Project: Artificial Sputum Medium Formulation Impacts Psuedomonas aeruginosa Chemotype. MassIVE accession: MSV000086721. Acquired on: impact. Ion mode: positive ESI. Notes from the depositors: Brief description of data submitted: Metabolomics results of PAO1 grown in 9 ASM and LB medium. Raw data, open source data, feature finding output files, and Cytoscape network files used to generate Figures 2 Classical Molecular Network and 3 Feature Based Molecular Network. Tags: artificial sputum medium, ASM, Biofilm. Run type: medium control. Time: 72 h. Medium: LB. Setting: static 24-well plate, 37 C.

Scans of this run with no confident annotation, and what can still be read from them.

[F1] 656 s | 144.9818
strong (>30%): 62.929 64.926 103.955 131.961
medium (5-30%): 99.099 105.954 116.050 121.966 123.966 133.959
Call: Reads as inorganic or metal-containing ion.

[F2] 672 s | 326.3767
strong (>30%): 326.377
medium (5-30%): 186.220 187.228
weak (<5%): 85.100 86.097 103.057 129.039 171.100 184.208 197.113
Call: Ion formula C22H48N+; adduct and structure open. A better scan would help confirm this.

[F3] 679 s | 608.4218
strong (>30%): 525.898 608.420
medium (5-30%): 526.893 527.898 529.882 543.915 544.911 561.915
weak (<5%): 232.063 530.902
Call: Ion formula probably C36H60NNaO3P+. Another ion of the same compound would help confirm this.

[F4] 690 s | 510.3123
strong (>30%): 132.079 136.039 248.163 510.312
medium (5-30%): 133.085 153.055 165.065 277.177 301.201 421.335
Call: Ion C33H40N3O2+, likely [M+H]+ of C33H39N3O2; structure open. Class: Phenol ethers.
Peak assignments: m/z 510.312 C33H40N3O2+ precursor | m/z 277.177 C15H23N3O2+• | m/z 248.163 C15H22NO2+ | m/z 165.065 C8H9N2O2+ | m/z 136.039 C7H6NO2+
Ranked candidates for C33H39N3O2 [M+H]+: Cyasorb, CCCCCCCCOc1ccc(-c2nc(-c3ccc(C)cc3C)nc(-c3ccc(C)cc3C)n2)c(O)c1 (0.30) | Cc1ccc(-c2nc(-c3ccc(C)cc3C)nc(-c3ccc(OCCCCCC(C)C)cc3O)n2)c(C)c1 (0.07) | CCCCCCCCOc1ccc(-c2nc(-c3cc(C)cc(C)c3)nc(-c3cc(C)cc(C)c3)n2)c(O)c1 (0.06) | CCCCCCCCOc1ccc(-c2nc(-c3ccc(C)c(C)c3)nc(-c3ccc(C)c(C)c3)n2)c(O)c1 (0.05) | none of these (0.52)

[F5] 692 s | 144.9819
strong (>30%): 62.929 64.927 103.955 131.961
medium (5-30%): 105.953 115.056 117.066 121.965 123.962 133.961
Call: Reads as inorganic or metal-containing ion.

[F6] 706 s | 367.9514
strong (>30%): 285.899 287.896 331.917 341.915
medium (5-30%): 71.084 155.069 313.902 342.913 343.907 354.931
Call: Reads as inorganic or metal-containing ion. A better scan would help confirm this.

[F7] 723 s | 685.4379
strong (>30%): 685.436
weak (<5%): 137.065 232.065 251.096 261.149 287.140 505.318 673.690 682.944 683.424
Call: Ion formula C42H63NaO4P+; adduct and structure open. Another ion of the same compound would help confirm this.

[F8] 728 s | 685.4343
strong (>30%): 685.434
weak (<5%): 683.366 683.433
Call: Ion formula C42H63NaO4P+; adduct and structure open. Another ion of the same compound would help confirm this.

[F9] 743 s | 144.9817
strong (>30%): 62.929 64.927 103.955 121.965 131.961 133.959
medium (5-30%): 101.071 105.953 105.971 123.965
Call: Reads as inorganic or metal-containing ion.

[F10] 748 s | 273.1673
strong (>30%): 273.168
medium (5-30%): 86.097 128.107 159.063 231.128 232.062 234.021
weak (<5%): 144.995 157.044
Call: Small ions: 128.107 C7H14NO+, 86.097 C5H12N+. Possible markers: 86.097 (leucine or isoleucine immonium).

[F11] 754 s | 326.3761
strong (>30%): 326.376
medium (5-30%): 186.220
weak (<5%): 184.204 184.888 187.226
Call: Ion formula C22H48N+; adduct and structure open. A better scan would help confirm this.

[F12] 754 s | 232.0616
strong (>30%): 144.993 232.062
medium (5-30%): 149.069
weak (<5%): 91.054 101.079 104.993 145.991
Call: [M+Na]+ of C7H15NO4S, probably 3[N-Morpholino]propane sulfonic acid, O=S(=O)(O)CCCN1CCOCC1. A better scan would help confirm this.
Peak assignments: m/z 232.062 C7H15NNaO4S+ precursor | m/z 144.993 C3H6NaO3S+ | m/z 91.054 C7H7+
Ranked candidates for C7H15NO4S [M+Na]+: 3[N-Morpholino]propane sulfonic acid, O=S(=O)(O)CCCN1CCOCC1 (0.87) | none of these (0.13)

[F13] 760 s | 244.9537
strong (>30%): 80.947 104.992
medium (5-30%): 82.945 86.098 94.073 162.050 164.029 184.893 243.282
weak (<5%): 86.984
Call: Reads as inorganic or metal-containing ion.

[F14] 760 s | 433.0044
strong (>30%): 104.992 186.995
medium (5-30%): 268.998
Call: Likely salt cluster ion: C10H15O10Na6+.

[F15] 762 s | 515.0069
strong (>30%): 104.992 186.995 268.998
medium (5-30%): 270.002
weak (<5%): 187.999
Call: Likely salt cluster ion: C12H18O12Na7+.
